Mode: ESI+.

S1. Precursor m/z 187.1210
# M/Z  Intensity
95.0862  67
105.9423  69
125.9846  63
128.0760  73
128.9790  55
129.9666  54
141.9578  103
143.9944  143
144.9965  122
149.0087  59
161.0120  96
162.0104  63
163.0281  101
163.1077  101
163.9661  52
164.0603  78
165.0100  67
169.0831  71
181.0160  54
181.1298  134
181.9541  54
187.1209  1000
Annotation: Ion formula probably C10H16N2Na+. This ion alone may not settle the call. Retention time: 4.6 min.

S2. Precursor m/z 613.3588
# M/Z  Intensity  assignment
142.9397  79
180.1012  1000  C10H14NO2+
279.9437  57
301.1152  64
305.1868  301
306.1850  84  C21H24NO+
306.2074  52
314.1415  56
328.7916  66
331.1321  64  C22H19O3+
338.9672  67
372.8131  53
408.0854  63
449.1942  79
480.2034  61
534.9744  80
537.1763  64
538.2661  98
582.2537  349
583.2598  56
599.2469  68
613.3610  116  C33H49N4O7+ precursor
Annotation: Ion formula probably C33H49N4O7+. Class: Tetrapyrroles and derivatives. Retention time: 4.5 min.

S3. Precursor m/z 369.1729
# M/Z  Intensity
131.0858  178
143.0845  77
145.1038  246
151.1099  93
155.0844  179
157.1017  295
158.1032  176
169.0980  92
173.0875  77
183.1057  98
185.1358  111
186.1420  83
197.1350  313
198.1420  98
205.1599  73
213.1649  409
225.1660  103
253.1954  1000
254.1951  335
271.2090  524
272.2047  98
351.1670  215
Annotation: The ion is C19H29O5S+. This scan alone may not settle the call. Retention time: 4.3 min.

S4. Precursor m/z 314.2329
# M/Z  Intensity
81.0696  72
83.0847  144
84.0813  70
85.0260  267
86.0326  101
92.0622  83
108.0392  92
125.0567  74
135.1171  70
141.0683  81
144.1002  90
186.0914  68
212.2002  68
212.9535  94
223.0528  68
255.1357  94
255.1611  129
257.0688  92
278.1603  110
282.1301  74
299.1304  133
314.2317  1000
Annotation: The ion is C17H32NO4+. This scan alone may not settle the call. Retention time: 4.3 min.

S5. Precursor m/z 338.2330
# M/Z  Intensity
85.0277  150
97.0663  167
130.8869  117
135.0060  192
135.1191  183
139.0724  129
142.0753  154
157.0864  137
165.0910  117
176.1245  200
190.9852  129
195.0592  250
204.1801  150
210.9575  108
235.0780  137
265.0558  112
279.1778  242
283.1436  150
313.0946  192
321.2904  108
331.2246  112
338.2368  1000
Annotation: Low-mass fragments fit 165.0910 C10H13O2+, 85.0277 C4H5O2+. Retention time: 4.5 min.

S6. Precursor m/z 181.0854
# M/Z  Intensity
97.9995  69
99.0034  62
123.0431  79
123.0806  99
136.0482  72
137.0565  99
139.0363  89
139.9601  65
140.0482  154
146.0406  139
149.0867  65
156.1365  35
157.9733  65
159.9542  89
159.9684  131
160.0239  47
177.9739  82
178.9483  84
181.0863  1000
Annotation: The ion is C10H13O3+. This scan alone may not settle the call. Retention time: 4.5 min.

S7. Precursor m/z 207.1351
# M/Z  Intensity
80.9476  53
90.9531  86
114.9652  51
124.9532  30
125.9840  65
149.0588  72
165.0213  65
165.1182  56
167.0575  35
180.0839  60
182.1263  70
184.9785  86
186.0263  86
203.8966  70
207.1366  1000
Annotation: Ion formula probably C11H20NaO2+. This ion alone may not settle the call. Retention time: 4.2 min.

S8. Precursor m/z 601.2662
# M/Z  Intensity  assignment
183.0681  37
197.1098  38
211.1279  86  C7H19N2O5+
215.1150  64
225.0996  222  C11H15NO4+•
227.1091  51
255.1156  38
267.1147  47
271.1419  137  C13H21NO5+•
283.1044  74
284.1161  40
285.1256  70
287.1327  46
297.1214  148  C14H19NO6+•
299.1390  1000  C17H19N2O3+
300.1400  179
301.1479  41
303.1353  125  C19H17N3O+•
304.1334  40  C20H18NO2+
454.9048  45
583.2573  68
601.2646  541  C33H37N4O7+ precursor
Annotation: Likely formula C33H36N4O7 ([M+H]+, ion C33H37N4O7+). Class: Tetrapyrroles and derivatives. This scan alone may not settle the call. Retention time: 4.4 min.

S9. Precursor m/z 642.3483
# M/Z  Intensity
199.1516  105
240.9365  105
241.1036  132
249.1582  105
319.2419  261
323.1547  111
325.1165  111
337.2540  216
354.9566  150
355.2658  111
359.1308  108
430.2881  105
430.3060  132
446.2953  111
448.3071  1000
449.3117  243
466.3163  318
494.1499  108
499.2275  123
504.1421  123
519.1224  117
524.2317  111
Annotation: Ion formula probably C32H52NO12+. This scan alone may not settle the call. Retention time: 4.2 min.

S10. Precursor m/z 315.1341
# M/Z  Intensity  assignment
85.0278  83  C4H5O2+
136.0750  55  C8H10NO+
152.0666  15
172.0777  20
174.0908  19  C11H12NO+
178.0897  17
190.0884  21
199.1222  20  C13H15N2+
227.1169  57  C14H15N2O+ (C3H4O3 lost)
231.1118  28  C13H15N2O2+ (C4H4O2 lost)
240.0886  16  C14H12N2O2+•
252.0958  18
254.1046  17  C15H14N2O2+•
255.1157  16
255.1614  24
269.1308  24
270.1114  17  C16H16NO3+ (CH3NO lost)
287.1391  86  C16H19N2O3+ (CO lost)
297.1273  73
298.1088  20
300.1069  31
315.1347  1000  C17H19N2O4+ precursor
Annotation: Likely formula C17H18N2O4 ([M+H]+, ion C17H19N2O4+). Retention time: 4.4 min.

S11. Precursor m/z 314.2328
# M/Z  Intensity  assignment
85.0280  288  C4H5O2+
86.0306  18
138.0536  23
161.0835  17
178.0849  17
180.0698  21
184.0969  17  C9H14NO3+
187.1272  15
231.1105  21
242.0918  16
243.1110  15
245.1275  21
251.1159  18
252.0957  18
255.1610  53
269.1281  22
271.1049  18
272.1167  19
273.1140  20
287.1382  16
298.0946  15
314.2327  1000  C17H32NO4+ precursor
Annotation: Ion formula probably C17H32NO4+. Retention time: 4.6 min.

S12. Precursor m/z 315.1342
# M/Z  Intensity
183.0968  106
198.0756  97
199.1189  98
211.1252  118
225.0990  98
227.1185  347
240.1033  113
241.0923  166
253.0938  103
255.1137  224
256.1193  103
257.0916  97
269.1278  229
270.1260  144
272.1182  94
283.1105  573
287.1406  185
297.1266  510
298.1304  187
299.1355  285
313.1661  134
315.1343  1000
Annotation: Ion formula probably C17H19N2O4+. Retention time: 4.2 min.

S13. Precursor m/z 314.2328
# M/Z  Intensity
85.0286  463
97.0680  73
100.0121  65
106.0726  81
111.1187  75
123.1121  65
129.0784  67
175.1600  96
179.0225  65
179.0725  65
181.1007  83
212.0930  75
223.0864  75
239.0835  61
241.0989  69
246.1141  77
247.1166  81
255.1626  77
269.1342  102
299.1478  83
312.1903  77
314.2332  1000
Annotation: Ion formula probably C17H32NO4+. Retention time: 4.3 min.

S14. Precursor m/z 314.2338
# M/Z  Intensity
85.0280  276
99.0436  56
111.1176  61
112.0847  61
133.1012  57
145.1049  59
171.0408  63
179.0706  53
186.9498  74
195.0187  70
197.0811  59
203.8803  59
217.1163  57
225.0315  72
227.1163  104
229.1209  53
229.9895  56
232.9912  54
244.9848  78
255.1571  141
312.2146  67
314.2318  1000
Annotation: The ion is C17H32NO4+. This scan alone may not settle the call. Retention time: 4.3 min.

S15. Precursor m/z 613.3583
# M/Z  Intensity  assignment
113.0251  60
126.0988  61
180.1019  1000  C10H14NO2+
234.0686  63
235.0894  80
237.1436  89  C9H21N2O5+
270.9886  70
305.1866  402  C17H25N2O3+
306.1851  118  C21H24NO+
326.1490  72  C18H20N3O3+
352.9948  69
354.1394  63
415.1698  66
422.3257  67  C25H44NO4+
448.1902  94
466.2209  99  C27H32NO6+
537.2353  69
559.5120  61
567.2559  123
582.2497  399
583.2575  115
613.3531  58  C33H49N4O7+ precursor
Annotation: Ion formula probably C33H49N4O7+. Class: Tetrapyrroles and derivatives. Retention time: 4.5 min.

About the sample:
Organism: Homo sapiens
Mass spectrometer: maXis 4G
Study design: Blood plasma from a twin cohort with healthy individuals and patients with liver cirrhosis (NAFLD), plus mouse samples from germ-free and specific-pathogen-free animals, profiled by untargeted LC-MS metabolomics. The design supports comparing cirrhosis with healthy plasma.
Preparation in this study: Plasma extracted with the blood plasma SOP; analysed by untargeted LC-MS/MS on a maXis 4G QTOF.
Clinical group: liver cirrhosis
Material: blood plasma
Data set: Nobel twin study blood plasma
Tags: blood, serum, twins, NAFLD, Cirrhosis
Accession: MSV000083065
